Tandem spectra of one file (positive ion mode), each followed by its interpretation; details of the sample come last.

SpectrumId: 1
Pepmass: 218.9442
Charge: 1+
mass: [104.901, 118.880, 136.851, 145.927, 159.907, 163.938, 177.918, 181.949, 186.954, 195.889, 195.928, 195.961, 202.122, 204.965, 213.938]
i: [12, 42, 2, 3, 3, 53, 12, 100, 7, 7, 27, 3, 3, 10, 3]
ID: Reads as inorganic or metal-containing ion. Estimated probability 0.65. Elutes at 43 s.

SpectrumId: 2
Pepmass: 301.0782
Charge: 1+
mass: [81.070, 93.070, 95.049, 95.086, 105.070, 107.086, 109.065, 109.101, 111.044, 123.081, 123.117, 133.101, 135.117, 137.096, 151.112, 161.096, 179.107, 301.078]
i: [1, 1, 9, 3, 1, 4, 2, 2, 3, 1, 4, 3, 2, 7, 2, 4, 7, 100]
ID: Fragments with one fitting formula: 137.096 C9H13O+, 123.081 C8H11O+, 111.044 C6H7O2+, 109.065 C7H9O+, 107.086 C8H11+, 105.070 C8H9+, 95.086 C7H11+, 95.049 C6H7O+, 93.070 C7H9+, 81.070 C6H9+. Elutes at 217 s.

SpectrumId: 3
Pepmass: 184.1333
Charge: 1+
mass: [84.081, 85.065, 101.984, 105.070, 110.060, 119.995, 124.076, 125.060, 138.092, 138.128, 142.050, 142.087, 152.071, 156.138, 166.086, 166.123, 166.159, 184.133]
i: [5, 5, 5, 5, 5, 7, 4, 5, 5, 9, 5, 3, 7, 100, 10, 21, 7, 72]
assignment: ["C5H10N+", "C5H9O+ loss of C5H9NO", null, "C8H9+ loss of C2H9NO2", "C6H8NO+ loss of C4H10O", null, "C7H10NO+ loss of C3H8O", "C7H9O2+ loss of C3H9N", "C8H12NO+ loss of C2H6O", "C9H16N+ loss of CH2O2", null, null, null, "C9H18NO+ loss of CO", null, "C10H16NO+ loss of H2O", null, "C10H18NO2+ (precursor)"]
ID: Composition C10H18NO2+; not identified further. This scan alone may not settle the call. Estimated probability 0.98. Elutes at 220 s.

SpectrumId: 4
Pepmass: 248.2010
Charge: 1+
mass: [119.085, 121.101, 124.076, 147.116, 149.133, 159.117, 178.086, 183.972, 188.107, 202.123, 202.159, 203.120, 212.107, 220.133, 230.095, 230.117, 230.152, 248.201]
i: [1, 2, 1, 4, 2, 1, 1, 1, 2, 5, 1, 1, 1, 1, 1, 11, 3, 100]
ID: Best ion formula, uncertain: C16H26NO+. Elutes at 254 s.

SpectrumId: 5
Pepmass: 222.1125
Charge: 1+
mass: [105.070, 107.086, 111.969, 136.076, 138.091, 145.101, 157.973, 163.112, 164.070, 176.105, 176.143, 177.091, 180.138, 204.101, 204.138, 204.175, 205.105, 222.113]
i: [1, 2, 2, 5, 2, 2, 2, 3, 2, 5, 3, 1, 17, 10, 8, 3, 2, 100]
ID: Best ion formula, uncertain: C12H16NO3+. Elutes at 277 s.

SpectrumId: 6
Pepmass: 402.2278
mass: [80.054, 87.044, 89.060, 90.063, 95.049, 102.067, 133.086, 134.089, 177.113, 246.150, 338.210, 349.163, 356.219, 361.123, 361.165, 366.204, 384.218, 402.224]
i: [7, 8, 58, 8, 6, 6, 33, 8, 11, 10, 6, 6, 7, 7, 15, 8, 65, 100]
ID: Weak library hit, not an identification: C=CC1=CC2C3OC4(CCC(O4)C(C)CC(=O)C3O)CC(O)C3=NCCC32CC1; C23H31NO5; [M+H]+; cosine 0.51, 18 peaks. Mass differences fit H2O to 384.218. Fragments with one fitting formula: 133.086 C6H13O3+, 89.060 C4H9O2+, 87.044 C4H7O2+. Often a marker: 133.086 (polyethylene glycol unit), 89.060 (polyethylene glycol unit); isomers are possible. Elutes at 308 s.

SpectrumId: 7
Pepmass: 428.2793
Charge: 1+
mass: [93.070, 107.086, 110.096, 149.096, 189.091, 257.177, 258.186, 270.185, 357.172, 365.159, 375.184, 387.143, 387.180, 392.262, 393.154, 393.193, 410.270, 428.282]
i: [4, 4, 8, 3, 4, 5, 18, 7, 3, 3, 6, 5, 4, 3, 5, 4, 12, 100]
assignment: ["C7H9+", "C8H11+", "C7H12N+", "C10H13O+", "C12H13O2+", "C17H23NO+•", "C17H24NO+", "C18H24NO+", null, null, null, null, null, null, null, null, "C26H36NO3+ loss of H2O", "C26H38NO4+ (precursor)"]
ID: Best ion formula, uncertain: C26H38NO4+. Estimated probability 0.79. Elutes at 336 s.

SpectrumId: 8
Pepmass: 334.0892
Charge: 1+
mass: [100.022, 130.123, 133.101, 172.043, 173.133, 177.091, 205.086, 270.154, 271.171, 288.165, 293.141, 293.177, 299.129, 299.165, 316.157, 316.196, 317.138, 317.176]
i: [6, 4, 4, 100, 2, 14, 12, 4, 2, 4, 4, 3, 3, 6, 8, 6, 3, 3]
assignment: ["C4H6NS+", "C7H16NO+", null, "C7H10NO2S+", null, "C11H13O2+", null, null, null, null, null, null, null, null, null, null, null, null]
ID: Best ion formula, uncertain: C12H20N3O4S2+. Estimated probability 0.60. Elutes at 395 s.

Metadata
Source given for the study: environmental samples
Instrument: Q Exactive
Run details: material: dissolved organic matter from seawater (PPL extract); extract: solid phase extraction (PPL), methanol; method: C18 reverse phase, Q Exactive, positive ESI
Title: Lab ETNP 2017 and 2018
